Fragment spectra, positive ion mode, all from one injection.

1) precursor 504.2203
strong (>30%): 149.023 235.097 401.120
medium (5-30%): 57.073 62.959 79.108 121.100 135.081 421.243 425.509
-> Composition C26H34NO9+; not identified further. A better scan would help confirm this. Retention 16.8 min.

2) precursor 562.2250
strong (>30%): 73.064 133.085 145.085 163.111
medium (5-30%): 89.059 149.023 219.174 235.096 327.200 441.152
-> Likely formula C28H32O11 ([M+NH4]+, ion C28H36NO11+). A better scan would help confirm this. Retention 18.0 min.
Peaks: m/z 441.152 C24H25O8+ (loss of C4H11NO3); m/z 235.096 C13H15O4+; m/z 219.174 C15H23O+; m/z 163.111 C11H15O+; m/z 149.023 C8H5O3+; m/z 145.085 C7H13O3+; m/z 133.085 C6H13O3+; m/z 89.059 C4H9O2+; m/z 73.064 C4H9O+

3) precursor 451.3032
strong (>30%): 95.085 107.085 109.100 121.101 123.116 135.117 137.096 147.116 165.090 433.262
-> Composition C26H43O6+; not identified further. Another ion of the same compound would help confirm this. Retention 18.4 min.
Peaks: m/z 165.090 C10H13O2+; m/z 147.116 C11H15+; m/z 137.096 C9H13O+; m/z 135.117 C10H15+; m/z 123.116 C9H15+; m/z 121.101 C9H13+; m/z 109.100 C8H13+; m/z 107.085 C8H11+; m/z 95.085 C7H11+

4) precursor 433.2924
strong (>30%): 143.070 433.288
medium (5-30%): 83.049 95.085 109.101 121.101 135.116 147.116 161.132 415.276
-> Candidate ion formulas, none certain: C26H41O5+ 0.80. If C26H41O5+: fragments: 161.132 C12H17+, 147.116 C11H15+, 143.070 C7H11O3+, 135.116 C10H15+, 121.101 C9H13+, 109.101 C8H13+, 95.085 C7H11+, 83.049 C5H7O+. Retention 18.4 min.

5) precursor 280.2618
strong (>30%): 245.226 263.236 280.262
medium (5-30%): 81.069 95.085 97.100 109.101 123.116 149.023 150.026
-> Tentatively the lipid FA 18:2 amide (C18H33NO, [M+H]+). Retention 19.7 min.
Peaks: m/z 280.262 C18H34NO+ (precursor); m/z 263.236 C18H31O+ (loss of NH3); m/z 245.226 C18H29+ (loss of H2O + NH3); m/z 123.116 C9H15+ (loss of C9H19NO); m/z 109.101 C8H13+ (loss of C10H21NO); m/z 97.100 C7H13+ (loss of C11H21NO); m/z 95.085 C7H11+ (loss of C11H23NO); m/z 81.069 C6H9+ (loss of C12H25NO)

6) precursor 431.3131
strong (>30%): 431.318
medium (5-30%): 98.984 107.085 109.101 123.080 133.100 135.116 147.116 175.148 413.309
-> Small ions: 147.116 C11H15+, 135.116 C10H15+, 123.080 C8H11O+, 109.101 C8H13+, 107.085 C8H11+. Retention 19.8 min.

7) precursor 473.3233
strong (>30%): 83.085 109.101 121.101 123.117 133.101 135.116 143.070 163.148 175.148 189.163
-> Tentative composition C29H45O5+. Retention 19.8 min.
Peaks: m/z 189.163 C14H21+; m/z 175.148 C13H19+; m/z 163.148 C12H19+; m/z 143.070 C7H11O3+; m/z 135.116 C10H15+; m/z 133.101 C10H13+; m/z 123.117 C9H15+; m/z 121.101 C9H13+; m/z 109.101 C8H13+; m/z 83.085 C6H11+

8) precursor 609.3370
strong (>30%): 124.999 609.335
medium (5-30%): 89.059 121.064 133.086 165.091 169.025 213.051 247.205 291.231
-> Tentative composition C34H50NaO8+. Another ion of the same compound would help confirm this. Retention 20.4 min.
Peaks: m/z 609.335 C34H50NaO8+ (precursor); m/z 291.231 C19H31O2+; m/z 247.205 C17H27O+; m/z 213.051 C11H10NaO3+; m/z 169.025 C9H6NaO2+; m/z 165.091 C10H13O2+; m/z 121.064 C8H9O+

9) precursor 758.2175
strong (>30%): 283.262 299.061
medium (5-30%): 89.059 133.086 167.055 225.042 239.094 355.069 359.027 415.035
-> Likely siloxane background ion. A better scan would help confirm this. Retention 20.7 min.

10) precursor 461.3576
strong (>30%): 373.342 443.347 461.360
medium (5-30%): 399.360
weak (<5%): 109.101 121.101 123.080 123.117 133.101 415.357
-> Tentative composition C27H50NaO4+. Retention 20.8 min.
Peaks: m/z 461.360 C27H50NaO4+ (precursor); m/z 443.347 C27H48NaO3+ (loss of H2O); m/z 373.342 C24H46NaO+ (loss of C3H4O3); m/z 133.101 C10H13+; m/z 123.117 C9H15+; m/z 123.080 C8H11O+; m/z 121.101 C9H13+; m/z 109.101 C8H13+

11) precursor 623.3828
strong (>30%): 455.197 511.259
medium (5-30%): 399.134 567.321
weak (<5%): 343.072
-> Candidate ion formulas, none certain: C38H56O5P+ 0.49; C28H55N4O11+ 0.10. Retention 22.3 min.

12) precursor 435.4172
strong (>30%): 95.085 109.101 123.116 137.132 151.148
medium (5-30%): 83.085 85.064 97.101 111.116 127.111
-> Likely formula C29H54O2 ([M+H]+, ion C29H55O2+). Retention 22.5 min.
Peaks: m/z 151.148 C11H19+; m/z 137.132 C10H17+; m/z 127.111 C8H15O+; m/z 123.116 C9H15+; m/z 111.116 C8H15+; m/z 109.101 C8H13+; m/z 97.101 C7H13+; m/z 95.085 C7H11+; m/z 85.064 C5H9O+; m/z 83.085 C6H11+

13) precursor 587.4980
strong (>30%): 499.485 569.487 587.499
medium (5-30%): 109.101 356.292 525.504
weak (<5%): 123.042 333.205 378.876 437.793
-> Losses from the precursor: H2O to 569.487. Small ions: 109.101 C8H13+. Retention 22.9 min.

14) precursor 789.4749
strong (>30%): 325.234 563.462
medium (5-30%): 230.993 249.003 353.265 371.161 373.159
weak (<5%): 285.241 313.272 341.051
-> Tentatively the lipid SQDG 30:0 (C39H74O12S, [M+Na]+). Retention 24.7 min.
Peaks: m/z 563.462 C33H64NaO5+; m/z 353.265 C19H38NaO4+; m/z 341.051 C9H18NaO10S+; m/z 325.234 C17H34NaO4+; m/z 313.272 C19H37O3+; m/z 285.241 C17H33O3+; m/z 249.003 C6H10NaO7S+; m/z 230.993 C6H8NaO6S+

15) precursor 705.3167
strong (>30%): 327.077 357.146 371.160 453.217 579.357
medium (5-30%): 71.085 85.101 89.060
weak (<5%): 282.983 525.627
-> Small ions: 89.060 C4H9O2+, 85.101 C6H13+, 71.085 C5H11+. Retention 24.7 min.

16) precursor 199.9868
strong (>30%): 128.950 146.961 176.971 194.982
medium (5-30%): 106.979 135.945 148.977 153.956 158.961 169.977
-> Likely inorganic or metal-containing ion. Retention 25.2 min.

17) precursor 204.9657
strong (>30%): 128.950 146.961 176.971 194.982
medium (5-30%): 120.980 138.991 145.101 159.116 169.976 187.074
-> Likely inorganic or metal-containing ion. Retention 25.2 min.

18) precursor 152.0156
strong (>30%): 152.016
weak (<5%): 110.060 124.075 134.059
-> Tentative composition C7H6NOS+. Retention 26.5 min.

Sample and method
Source given for the study: environmental samples
Instrument: LTQ Orbitrap Elite
This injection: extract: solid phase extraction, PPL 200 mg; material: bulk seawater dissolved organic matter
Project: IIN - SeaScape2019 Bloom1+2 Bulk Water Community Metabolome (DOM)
Keywords: Exometabolome, DOM, non-targeted Metabolomics, Ocean Community Metabolome
